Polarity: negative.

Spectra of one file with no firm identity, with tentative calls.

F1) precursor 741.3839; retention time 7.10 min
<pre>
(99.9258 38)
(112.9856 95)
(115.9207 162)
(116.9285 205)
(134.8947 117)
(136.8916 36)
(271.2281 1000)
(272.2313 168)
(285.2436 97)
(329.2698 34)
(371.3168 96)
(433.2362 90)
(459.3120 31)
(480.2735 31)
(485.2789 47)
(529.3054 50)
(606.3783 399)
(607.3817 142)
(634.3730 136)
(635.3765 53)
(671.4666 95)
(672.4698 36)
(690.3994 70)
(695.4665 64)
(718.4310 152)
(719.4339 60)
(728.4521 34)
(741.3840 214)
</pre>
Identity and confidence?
Composition C34H62O15P-; not identified further. A better scan would help confirm this.

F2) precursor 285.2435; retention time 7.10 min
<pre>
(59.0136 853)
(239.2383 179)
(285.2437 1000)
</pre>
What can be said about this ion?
Composition C17H33O3-; not identified further. Class: Fatty Acyls. Confidence 1.00.
Assigned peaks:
- 59.0136 C2H3O2-
- 239.2383 C16H31O-
- 285.2437 C17H33O3- precursor

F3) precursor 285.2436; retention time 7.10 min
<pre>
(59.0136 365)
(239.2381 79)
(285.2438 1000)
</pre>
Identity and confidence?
Composition C17H33O3-; not identified further. Class: Fatty Acyls. Confidence 1.00.
Assigned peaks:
- 59.0136 C2H3O2-
- 239.2381 C16H31O-
- 285.2438 C17H33O3- precursor

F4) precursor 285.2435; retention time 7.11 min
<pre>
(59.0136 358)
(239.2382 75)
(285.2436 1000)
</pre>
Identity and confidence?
Composition C17H33O3-; not identified further. Class: Fatty Acyls. Confidence 1.00.
Assigned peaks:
- 59.0136 C2H3O2-
- 239.2382 C16H31O-
- 285.2436 C17H33O3- precursor

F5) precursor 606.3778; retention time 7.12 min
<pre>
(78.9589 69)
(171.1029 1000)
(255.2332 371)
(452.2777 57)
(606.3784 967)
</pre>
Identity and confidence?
Tentatively the lipid PE 25:1;O (C30H58NO9P, [M-H]-). Confidence 0.61.
Assigned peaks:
- 78.9589 O3P-
- 171.1029 C9H15O3-
- 255.2332 C16H31O2-
- 452.2777 C21H43NO7P-
- 606.3784 C30H57NO9P- precursor

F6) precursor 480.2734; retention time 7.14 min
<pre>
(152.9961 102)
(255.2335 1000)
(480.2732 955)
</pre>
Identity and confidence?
Ion C22H43NO8P-, likely [M-H]- of C22H44NO8P; structure open. Class: Glycerophospholipids. Confidence 0.98.
Possible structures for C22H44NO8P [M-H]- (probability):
- 10% CCCCCCCCCCCCCCCC(=O)OCC(O)COP(=O)(O)OCCNC=O (in silico)
- 7% CCCCCCCCCCCCCCCC(=O)OCC(COP(=O)(O)OCCN)OC=O (in silico)
- 83% something else
Assigned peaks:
- 152.9961 C3H6O5P-
- 255.2335 C16H31O2-
- 480.2732 C22H43NO8P- precursor

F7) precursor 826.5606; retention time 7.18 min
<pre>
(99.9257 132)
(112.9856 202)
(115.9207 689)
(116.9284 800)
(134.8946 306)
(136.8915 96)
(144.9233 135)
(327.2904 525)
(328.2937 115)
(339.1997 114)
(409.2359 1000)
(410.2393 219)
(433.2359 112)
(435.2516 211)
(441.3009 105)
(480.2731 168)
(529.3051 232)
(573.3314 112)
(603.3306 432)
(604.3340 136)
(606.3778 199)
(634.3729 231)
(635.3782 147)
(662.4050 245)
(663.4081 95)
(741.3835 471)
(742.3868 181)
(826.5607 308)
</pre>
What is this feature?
Best ion formula, uncertain: C45H81NO10P-.

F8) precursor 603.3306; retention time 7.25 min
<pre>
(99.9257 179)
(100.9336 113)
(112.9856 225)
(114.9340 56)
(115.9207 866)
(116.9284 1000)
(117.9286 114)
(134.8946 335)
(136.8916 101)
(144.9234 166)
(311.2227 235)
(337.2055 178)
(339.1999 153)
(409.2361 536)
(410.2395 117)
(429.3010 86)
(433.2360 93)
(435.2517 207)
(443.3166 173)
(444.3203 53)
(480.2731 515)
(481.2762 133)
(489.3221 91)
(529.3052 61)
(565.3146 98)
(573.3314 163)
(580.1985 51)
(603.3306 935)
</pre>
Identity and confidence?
Composition C30H52O10P-; not identified further. A better scan would help confirm this. Much of the strong signal is not assigned to this ion.

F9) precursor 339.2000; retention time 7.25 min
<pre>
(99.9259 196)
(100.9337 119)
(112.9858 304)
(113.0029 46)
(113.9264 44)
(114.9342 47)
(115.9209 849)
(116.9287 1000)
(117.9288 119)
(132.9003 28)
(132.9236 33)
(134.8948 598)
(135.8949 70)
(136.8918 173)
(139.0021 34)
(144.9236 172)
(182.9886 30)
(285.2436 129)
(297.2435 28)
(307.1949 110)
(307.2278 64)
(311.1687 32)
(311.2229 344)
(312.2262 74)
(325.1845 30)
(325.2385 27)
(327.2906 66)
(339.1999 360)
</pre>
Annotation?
Best ion formula, uncertain: C19H31O3S-. A better scan would help confirm this. Much of the strong signal is not assigned to this ion.

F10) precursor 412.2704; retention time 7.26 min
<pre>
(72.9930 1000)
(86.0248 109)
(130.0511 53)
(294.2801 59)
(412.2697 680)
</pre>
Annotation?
Best ion formula, uncertain: C22H38NO6-. Confidence 0.65.
Assigned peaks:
- 72.9930 C2HO3-
- 86.0248 C3H4NO2-
- 130.0511 C5H8NO3-
- 294.2801 C19H36NO-
- 412.2697 C22H38NO6- precursor

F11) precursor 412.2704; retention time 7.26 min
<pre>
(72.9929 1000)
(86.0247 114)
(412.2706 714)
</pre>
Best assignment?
Best ion formula, uncertain: C22H38NO6-. Confidence 0.65.
Assigned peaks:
- 72.9929 C2HO3-
- 86.0247 C3H4NO2-
- 412.2706 C22H38NO6- precursor

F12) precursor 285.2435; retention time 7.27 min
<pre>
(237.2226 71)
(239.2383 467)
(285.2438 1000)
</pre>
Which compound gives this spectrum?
Composition C17H33O3-; not identified further. Class: Fatty Acyls. Confidence 1.00.
Assigned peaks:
- 237.2226 C16H29O-
- 239.2383 C16H31O-
- 285.2438 C17H33O3- precursor

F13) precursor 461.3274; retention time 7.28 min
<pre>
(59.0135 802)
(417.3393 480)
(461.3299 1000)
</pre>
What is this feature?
Best ion formula, uncertain: C28H45O5-. Confidence 0.78.
Assigned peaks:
- 59.0135 C2H3O2-
- 461.3299 C28H45O5- precursor

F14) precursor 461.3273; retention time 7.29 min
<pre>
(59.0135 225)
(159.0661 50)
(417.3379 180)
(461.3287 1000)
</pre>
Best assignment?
Best ion formula, uncertain: C28H45O5-. Confidence 0.78.
Assigned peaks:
- 59.0135 C2H3O2-
- 159.0661 C7H11O4-
- 417.3379 C27H45O3-
- 461.3287 C28H45O5- precursor

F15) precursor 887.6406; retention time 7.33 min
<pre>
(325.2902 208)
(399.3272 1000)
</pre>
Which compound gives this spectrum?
Composition C56H87O8-; not identified further. A better scan would help confirm this. Confidence 0.96.
Assigned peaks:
- 325.2902 C24H37-
- 399.3272 C27H43O2-

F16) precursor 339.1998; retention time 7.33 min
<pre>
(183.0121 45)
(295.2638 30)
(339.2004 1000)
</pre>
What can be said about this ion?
Ion C19H31O3S-, likely [M-H]- of C19H32O3S; structure open. A better scan would help confirm this. Confidence 0.72.
Assigned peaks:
- 183.0121 C8H7O3S-
- 339.2004 C19H31O3S- precursor

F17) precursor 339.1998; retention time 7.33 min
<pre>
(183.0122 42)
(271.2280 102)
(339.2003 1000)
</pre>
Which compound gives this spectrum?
Best ion formula, uncertain: C19H31O3S-. A better scan would help confirm this.

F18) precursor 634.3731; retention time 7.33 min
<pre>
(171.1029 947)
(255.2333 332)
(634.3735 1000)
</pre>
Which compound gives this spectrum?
Ion C31H57NO10P-, likely [M-H]- of C31H58NO10P; structure open. Class: Glycerophospholipids. Confidence 0.99.
Possible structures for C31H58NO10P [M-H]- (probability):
- 10% CCCCCCCCCCCCCCCC(=O)OCC(COP(=O)(O)OCCNC=O)OC(=O)CCCCCCCC=O (in silico)
- 90% something else
Assigned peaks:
- 171.1029 C9H15O3-
- 255.2333 C16H31O2-
- 634.3735 C31H57NO10P- precursor

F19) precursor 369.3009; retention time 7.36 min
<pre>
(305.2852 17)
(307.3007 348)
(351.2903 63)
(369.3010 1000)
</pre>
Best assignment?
[M-H]- of C22H42O4; probably Docosanedioate, O=C(O)CCCCCCCCCCCCCCCCCCCCC(=O)O or a near isomer. Class: Fatty Acyls. Confidence 0.75.
Possible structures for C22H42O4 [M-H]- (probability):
- 75% Docosanedioate, O=C(O)CCCCCCCCCCCCCCCCCCCCC(=O)O
- 25% something else
Assigned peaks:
- 305.2852 C21H37O-
- 307.3007 C21H39O-
- 351.2903 C22H39O3-
- 369.3010 C22H41O4- precursor
